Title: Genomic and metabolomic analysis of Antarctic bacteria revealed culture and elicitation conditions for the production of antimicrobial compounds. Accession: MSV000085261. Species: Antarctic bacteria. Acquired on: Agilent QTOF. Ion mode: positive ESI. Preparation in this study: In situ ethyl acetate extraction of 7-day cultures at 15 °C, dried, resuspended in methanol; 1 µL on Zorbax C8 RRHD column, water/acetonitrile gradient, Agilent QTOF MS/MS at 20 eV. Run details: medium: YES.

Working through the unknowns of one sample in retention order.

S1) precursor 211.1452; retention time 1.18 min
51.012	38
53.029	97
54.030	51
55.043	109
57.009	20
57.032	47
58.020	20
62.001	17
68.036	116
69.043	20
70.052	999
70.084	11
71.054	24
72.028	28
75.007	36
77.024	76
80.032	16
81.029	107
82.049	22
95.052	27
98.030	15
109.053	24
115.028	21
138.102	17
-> Best ion formula, uncertain: C11H19N2O2+. This scan alone may not settle the call. (p = 0.64).
Fragment ions: m/z 57.032 C3H5O+ (C8H14N2O lost)

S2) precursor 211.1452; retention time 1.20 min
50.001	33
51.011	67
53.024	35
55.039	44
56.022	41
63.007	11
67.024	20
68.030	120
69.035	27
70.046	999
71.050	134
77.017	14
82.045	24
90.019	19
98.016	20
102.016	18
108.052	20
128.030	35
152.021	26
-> Best ion formula, uncertain: C11H19N2O2+. Much of the strong signal is not assigned to this ion.

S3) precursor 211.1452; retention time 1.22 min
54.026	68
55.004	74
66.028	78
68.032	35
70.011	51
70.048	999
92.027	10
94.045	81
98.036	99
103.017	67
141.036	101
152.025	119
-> Best ion formula, uncertain: C11H19N2O2+. This scan alone may not settle the call. Much of the strong signal is not assigned to this ion.

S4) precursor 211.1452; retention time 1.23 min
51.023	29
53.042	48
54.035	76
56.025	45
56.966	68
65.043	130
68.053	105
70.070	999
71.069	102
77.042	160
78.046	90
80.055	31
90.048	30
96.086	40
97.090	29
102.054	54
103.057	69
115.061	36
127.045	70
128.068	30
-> Best ion formula, uncertain: C11H19N2O2+. This scan alone may not settle the call. Much of the strong signal is not assigned to this ion.

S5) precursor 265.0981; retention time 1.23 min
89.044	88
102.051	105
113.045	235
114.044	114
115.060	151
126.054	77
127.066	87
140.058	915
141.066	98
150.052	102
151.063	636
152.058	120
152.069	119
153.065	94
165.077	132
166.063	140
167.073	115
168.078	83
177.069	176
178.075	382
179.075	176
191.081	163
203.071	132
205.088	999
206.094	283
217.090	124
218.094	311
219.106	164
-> Likely formula C16H12N2O2 ([M+H]+, ion C16H13N2O2+). This scan alone may not settle the call. (p = 0.72).
Fragment ions: m/z 126.054 C6H8NO2+ (C10H5N lost); m/z 177.069 C14H9+ (C2H4N2O2 lost)
Structure candidates for C16H12N2O2 [M+H]+, most likely first: Perlolyrine, OCc1ccc(-c2nccc3c2[nH]c2ccccc23)o1 0.17; none of these 0.83

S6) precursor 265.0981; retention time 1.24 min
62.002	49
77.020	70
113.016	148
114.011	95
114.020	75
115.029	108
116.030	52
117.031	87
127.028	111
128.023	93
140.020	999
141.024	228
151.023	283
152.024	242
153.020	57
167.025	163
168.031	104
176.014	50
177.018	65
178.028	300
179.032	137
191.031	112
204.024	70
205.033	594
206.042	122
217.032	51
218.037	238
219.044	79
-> Best ion formula, uncertain: C16H13N2O2+. This scan alone may not settle the call. Much of the strong signal is not assigned to this ion.

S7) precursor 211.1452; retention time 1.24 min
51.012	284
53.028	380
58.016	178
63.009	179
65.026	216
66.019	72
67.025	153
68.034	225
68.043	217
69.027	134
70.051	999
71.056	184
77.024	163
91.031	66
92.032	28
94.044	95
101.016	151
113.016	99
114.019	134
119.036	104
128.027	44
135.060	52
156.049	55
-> Best ion formula, uncertain: C11H19N2O2+. This scan alone may not settle the call. Much of the strong signal is not assigned to this ion.

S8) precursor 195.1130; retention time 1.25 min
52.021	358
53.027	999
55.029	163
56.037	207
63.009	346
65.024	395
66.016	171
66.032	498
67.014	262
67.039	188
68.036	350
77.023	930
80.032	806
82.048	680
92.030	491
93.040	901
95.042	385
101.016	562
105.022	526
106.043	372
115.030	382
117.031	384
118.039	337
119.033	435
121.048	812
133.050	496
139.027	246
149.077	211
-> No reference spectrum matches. No confident formula. Fragments with one fitting formula: 55.029 C2H3N2+.

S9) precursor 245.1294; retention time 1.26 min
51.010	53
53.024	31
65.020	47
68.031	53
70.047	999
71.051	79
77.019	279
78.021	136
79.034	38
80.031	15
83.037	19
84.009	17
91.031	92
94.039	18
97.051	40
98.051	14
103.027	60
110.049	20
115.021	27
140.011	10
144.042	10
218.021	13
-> Best ion formula, uncertain: C14H17N2O2+. This scan alone may not settle the call. Much of the strong signal is not assigned to this ion.

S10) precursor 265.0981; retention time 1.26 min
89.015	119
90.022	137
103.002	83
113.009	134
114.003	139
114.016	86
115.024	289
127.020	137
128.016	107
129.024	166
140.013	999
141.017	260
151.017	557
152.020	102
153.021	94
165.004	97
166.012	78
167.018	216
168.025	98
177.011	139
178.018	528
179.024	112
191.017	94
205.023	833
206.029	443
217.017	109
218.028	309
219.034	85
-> Best ion formula, uncertain: C16H13N2O2+. This scan alone may not settle the call. Much of the strong signal is not assigned to this ion.

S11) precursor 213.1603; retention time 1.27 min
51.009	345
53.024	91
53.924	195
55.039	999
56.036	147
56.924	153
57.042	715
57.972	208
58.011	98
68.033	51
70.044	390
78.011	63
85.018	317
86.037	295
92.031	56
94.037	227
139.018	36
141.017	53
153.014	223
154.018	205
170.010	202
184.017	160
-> Best ion formula, uncertain: C11H21N2O2+. This scan alone may not settle the call. Much of the strong signal is not assigned to this ion.

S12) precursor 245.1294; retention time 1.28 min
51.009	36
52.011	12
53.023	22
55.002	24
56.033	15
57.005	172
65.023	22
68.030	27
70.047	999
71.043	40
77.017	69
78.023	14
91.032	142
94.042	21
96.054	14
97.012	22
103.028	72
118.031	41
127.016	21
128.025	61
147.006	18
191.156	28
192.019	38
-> Best ion formula, uncertain: C14H17N2O2+. This scan alone may not settle the call. Much of the strong signal is not assigned to this ion.

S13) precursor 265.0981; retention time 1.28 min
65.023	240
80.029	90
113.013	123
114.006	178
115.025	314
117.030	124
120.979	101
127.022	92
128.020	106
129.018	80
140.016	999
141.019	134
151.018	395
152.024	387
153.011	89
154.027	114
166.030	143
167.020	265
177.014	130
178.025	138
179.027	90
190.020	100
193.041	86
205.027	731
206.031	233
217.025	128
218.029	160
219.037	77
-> Ion formula C16H13N2O2+; adduct and structure open. This scan alone may not settle the call. Much of the strong signal is not assigned to this ion.

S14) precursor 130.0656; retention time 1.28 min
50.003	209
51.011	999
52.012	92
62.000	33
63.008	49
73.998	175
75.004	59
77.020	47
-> [M+H]+ of C9H7N, probably Quinoline, c1ccc2ncccc2c1. (p = 0.74).
Fragment ions: m/z 50.003 C3N+ (C6H8 lost)
Structure candidates for C9H7N [M+H]+, most likely first: Quinoline, c1ccc2ncccc2c1 0.74; Isoquinoline, c1ccc2cnccc2c1 0.06; none of these 0.20

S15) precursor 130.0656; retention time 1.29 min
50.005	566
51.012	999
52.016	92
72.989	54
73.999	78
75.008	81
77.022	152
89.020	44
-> Best ion formula, uncertain: C9H8N+. Much of the strong signal is not assigned to this ion.
